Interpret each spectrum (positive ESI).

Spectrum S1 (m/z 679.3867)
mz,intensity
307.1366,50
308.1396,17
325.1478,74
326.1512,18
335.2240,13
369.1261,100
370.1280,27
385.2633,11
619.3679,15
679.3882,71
Candidate ion formulas, none certain: C41H51N4O5+ (score 0.09, explains 94%). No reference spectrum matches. Elutes at 6.9 min.

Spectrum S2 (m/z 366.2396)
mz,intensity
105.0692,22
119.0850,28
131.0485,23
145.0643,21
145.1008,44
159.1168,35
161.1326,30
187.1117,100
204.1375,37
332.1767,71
Low-mass fragments fit 161.1326 C12H17+, 159.1168 C12H15+, 145.1008 C11H13+, 119.0850 C9H11+, 105.0692 C8H9+. Formula: undetermined. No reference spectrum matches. Elutes at 7.3 min.

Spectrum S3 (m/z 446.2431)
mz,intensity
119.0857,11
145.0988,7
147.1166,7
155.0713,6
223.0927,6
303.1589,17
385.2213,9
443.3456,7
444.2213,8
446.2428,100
C24H38ClNNaO3+; most likely C24H38ClNO3 as [M+Na]+. No structure assigned. Class: Prenol lipids. This ion alone may not settle the call. Elutes at 6.4 min.
Peak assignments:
- 446.2428 C24H38ClNNaO3+ precursor
- 155.0713 C9H10NNa+•
- 147.1166 C11H15+
- 119.0857 C9H11+

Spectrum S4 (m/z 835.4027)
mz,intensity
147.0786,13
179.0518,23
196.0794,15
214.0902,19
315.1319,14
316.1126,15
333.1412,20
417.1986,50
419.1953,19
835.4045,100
Formula: undetermined. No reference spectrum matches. Elutes at 6.8 min.

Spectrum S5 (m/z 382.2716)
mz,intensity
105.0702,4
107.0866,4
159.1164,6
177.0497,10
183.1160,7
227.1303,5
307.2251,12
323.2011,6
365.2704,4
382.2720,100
[M+Na]+ of C23H37NO2; a weak lead is Hermitamide A, CCCCCCCC(CC=CCCC(=O)NCCc1ccccc1)OC or something close to it. Class: Fatty Acyls. This ion alone may not settle the call. Elutes at 6.9 min.
Peak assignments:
- 382.2720 C23H37NNaO2+ precursor
- 365.2704 C23H36NNaO+•
- 307.2251 C20H30NNa+•
- 183.1160 C14H15+ loss of C9H22NNaO2
- 159.1164 C12H15+
- 105.0702 C8H9+

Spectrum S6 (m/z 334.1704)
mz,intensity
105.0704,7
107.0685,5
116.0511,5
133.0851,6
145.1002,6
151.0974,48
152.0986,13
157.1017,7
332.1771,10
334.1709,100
Low-mass fragments fit 157.1017 C12H13+, 105.0704 C8H9+. Formula: undetermined. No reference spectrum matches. Elutes at 6.5 min.

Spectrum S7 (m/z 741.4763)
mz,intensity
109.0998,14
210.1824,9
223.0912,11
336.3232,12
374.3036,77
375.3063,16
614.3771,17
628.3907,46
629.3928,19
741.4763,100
Formula: undetermined. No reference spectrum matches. Elutes at 7.6 min.

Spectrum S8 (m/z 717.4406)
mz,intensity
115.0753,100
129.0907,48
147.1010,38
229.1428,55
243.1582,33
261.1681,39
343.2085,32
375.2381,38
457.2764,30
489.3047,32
C37H65O13+; most likely C37H64O13 as [M+H]+. No structure assigned. Elutes at 6.8 min.
Peak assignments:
- 489.3047 C25H45O9+
- 457.2764 C24H41O8+
- 375.2381 C19H35O7+
- 261.1681 C13H25O5+
- 243.1582 C13H23O4+
- 229.1428 C12H21O4+
- 147.1010 C7H15O3+
- 129.0907 C7H13O2+
- 115.0753 C6H11O2+
Candidates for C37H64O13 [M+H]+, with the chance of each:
- 0.08 COC(=O)CCCCCOC(=O)CCCCCOC(=O)CCCCCOC(=O)CCCCCOC(=O)CCCCCOC(=O)CCCCCO (in silico)
- 0.08 CCC(C)C(=O)OCCOC(=O)CCCCCOC(=O)CCCCCOC(=O)CCCCCOC(=O)CCCCCOC(=O)CCCCCO
- 0.84 none of these

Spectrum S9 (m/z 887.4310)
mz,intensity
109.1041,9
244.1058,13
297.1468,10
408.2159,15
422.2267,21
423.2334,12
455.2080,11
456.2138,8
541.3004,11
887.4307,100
Formula: undetermined. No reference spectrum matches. Elutes at 6.7 min.

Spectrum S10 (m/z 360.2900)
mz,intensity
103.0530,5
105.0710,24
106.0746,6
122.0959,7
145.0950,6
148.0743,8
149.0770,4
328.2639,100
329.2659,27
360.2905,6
Precursor loses CH4O to 328.2639. Low-mass fragments fit 122.0959 C8H12N+. Candidate ion formulas, none certain: C23H38NO2+ (score 0.29, explains 36%). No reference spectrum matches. Elutes at 6.9 min.

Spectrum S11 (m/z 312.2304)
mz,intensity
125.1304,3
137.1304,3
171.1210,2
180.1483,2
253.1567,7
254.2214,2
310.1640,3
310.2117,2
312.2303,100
Composition C19H31NNaO+; not identified further. This ion alone may not settle the call. Elutes at 7.5 min.

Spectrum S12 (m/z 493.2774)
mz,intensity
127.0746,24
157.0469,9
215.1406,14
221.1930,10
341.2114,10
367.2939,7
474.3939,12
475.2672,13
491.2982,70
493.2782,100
Ion formula probably C25H42NaO8+. A better scan would help confirm this. Elutes at 6.7 min.

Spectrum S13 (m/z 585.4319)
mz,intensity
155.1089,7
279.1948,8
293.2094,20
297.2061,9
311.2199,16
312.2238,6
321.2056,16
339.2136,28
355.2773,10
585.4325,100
Formula: undetermined. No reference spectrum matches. Elutes at 7.2 min.

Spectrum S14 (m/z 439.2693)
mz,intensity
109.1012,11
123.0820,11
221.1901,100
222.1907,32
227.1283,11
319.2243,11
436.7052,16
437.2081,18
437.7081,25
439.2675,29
Low-mass fragments fit 109.1012 C8H13+. Formula: undetermined. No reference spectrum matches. Elutes at 6.8 min.

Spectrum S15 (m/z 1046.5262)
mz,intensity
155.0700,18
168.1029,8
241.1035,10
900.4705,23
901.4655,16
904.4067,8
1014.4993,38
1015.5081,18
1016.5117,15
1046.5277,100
Precursor loses CH2O to 1016.5117, CH4O to 1014.4993, C6H10O4 to 900.4705. Low-mass fragments fit 168.1029 C9H14NO2+. Formula: undetermined. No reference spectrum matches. Elutes at 7.1 min.

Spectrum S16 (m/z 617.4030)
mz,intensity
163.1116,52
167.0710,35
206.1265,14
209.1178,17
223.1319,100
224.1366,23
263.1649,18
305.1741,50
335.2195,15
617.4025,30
Formula: undetermined. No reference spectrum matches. Elutes at 7.2 min.

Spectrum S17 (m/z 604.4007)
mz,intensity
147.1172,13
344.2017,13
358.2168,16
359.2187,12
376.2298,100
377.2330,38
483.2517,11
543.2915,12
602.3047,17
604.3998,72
Low-mass fragments fit 147.1172 C11H15+. Formula: undetermined. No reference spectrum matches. Elutes at 6.8 min.

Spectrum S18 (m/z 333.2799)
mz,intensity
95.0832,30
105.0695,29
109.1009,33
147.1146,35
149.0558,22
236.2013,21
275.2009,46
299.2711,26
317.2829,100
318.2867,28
Ion formula probably C22H37O2+. Elutes at 6.9 min.

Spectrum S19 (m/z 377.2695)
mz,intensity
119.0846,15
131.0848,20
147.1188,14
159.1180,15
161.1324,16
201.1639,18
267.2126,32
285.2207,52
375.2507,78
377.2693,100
Composition C23H37O4+; not identified further. Elutes at 6.6 min.
Peak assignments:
- 377.2693 C23H37O4+ precursor
- 285.2207 C20H29O+ loss of C3H8O3
- 201.1639 C15H21+ loss of C8H16O4
- 161.1324 C12H17+
- 131.0848 C10H11+
- 119.0846 C9H11+

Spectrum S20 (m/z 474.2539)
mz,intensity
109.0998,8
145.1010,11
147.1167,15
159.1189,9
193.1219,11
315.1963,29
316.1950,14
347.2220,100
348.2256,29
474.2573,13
Low-mass fragments fit 147.1167 C11H15+, 145.1010 C11H13+. Formula: undetermined. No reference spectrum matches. Elutes at 7.1 min.

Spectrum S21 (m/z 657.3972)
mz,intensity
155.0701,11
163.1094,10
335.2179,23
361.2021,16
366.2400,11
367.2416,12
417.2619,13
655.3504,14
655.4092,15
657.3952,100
Ion formula probably C36H58NaO9+. Elutes at 7.2 min.
Peak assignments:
- 657.3952 C36H58NaO9+ precursor
- 361.2021 C21H29O5+
- 335.2179 C18H32NaO4+
- 163.1094 C9H16NaO+
- 155.0701 C8H11O3+

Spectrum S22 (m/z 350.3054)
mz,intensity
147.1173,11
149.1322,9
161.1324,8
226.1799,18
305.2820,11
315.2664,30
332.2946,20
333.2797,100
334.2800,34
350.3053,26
Ion formula probably C22H40NO2+. Elutes at 6.9 min.
Peak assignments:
- 350.3053 C22H40NO2+ precursor
- 333.2797 C22H37O2+ loss of NH3
- 332.2946 C22H38NO+ loss of H2O
- 315.2664 C22H35O+ loss of H2O + NH3
- 305.2820 C21H37O+ loss of CH3NO
- 226.1799 C13H24NO2+ loss of C9H16
- 161.1324 C12H17+ loss of C10H23NO2
- 149.1322 C11H17+
- 147.1173 C11H15+

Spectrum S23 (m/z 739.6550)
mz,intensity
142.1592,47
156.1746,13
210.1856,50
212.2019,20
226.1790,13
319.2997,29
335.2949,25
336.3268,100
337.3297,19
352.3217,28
Low-mass fragments fit 156.1746 C10H22N+, 142.1592 C9H20N+. Formula: undetermined. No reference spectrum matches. Elutes at 7.5 min.

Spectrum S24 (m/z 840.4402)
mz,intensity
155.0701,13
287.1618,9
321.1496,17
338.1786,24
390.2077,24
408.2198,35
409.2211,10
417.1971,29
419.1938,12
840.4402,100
Formula: undetermined. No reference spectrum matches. Elutes at 7.0 min.

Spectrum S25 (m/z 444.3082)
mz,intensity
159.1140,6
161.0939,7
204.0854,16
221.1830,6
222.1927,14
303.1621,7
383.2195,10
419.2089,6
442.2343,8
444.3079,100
Formula: undetermined. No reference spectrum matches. Elutes at 6.5 min.

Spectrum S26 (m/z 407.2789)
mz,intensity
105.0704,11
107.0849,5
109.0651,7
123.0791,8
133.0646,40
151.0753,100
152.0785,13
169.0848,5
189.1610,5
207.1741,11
Ion formula probably C24H39O5+. Elutes at 6.5 min.
Peak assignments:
- 207.1741 C14H23O+
- 169.0848 C9H13O3+
- 151.0753 C9H11O2+
- 133.0646 C9H9O+
- 109.0651 C7H9O+
- 107.0849 C8H11+
- 105.0704 C8H9+
Candidates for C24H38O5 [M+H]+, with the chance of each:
- 0.12 Antrocamol LT3, COC1=C(OC)C(O)C(CC=C(C)CCC=C(C)CC=CC(C)(C)O)C(C)C1=O
- 0.06 Antroquinonol V, COC1=C(OC)C(O)C(CC=C(C)CCC=C(C)CCC=C(C)CO)C(C)C1=O
- 0.82 none of these

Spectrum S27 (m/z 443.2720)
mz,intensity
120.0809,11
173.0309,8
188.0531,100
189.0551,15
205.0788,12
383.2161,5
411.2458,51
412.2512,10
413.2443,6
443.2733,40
Precursor loses CH4O to 411.2458. Low-mass fragments fit 120.0809 C8H10N+. Formula: undetermined. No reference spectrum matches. Elutes at 7.0 min.

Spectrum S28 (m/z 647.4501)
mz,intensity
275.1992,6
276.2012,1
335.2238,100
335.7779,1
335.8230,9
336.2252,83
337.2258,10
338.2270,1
Composition C36H64NaO8+; not identified further. A better scan would help confirm this. Elutes at 6.9 min.

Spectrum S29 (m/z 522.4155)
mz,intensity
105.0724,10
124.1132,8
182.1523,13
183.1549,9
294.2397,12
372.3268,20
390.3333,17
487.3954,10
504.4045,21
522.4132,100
Ion formula probably C31H56NO5+. Elutes at 6.5 min.

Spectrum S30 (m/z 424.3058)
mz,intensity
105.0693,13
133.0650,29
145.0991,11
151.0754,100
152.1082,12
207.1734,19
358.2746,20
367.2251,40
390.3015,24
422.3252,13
Ion formula probably C24H42NO5+. Elutes at 6.5 min.
Peak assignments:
- 358.2746 C23H36NO2+ loss of CH6O3
- 207.1734 C14H23O+
- 151.0754 C9H11O2+
- 133.0650 C9H9O+
- 105.0693 C8H9+

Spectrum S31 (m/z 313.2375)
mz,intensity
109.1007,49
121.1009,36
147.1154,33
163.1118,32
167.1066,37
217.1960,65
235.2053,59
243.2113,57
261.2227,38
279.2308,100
C18H33O4+; most likely C18H32O4 as [M+H]+. No structure assigned. Elutes at 7.1 min.
Peak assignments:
- 235.2053 C16H27O+ loss of C2H6O3
- 217.1960 C16H25+ loss of C2H8O4
- 167.1066 C10H15O2+ loss of C8H18O2
- 163.1118 C11H15O+ loss of C7H18O3
- 121.1009 C9H13+ loss of C9H20O4
- 109.1007 C8H13+

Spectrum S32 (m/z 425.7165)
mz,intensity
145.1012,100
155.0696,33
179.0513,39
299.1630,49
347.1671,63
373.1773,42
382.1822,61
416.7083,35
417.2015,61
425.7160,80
Low-mass fragments fit 145.1012 C11H13+. Formula: undetermined. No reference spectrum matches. Elutes at 6.8 min.

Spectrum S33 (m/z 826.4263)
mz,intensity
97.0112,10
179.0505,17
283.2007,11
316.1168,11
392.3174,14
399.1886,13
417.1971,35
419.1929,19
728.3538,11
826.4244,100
Formula: undetermined. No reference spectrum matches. Elutes at 7.5 min.

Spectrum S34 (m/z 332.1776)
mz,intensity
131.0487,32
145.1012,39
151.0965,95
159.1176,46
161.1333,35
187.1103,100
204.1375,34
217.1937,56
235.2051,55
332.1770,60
Low-mass fragments fit 161.1333 C12H17+, 159.1176 C12H15+, 145.1012 C11H13+. Formula: undetermined. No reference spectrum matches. Elutes at 7.3 min.

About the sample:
Source: Cyanobacteria
Mass spectrometer: maXis
Study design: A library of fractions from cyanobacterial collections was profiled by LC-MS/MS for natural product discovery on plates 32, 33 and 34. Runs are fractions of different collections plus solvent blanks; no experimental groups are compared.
Project: Cyanobacteria Plate 32 33 34
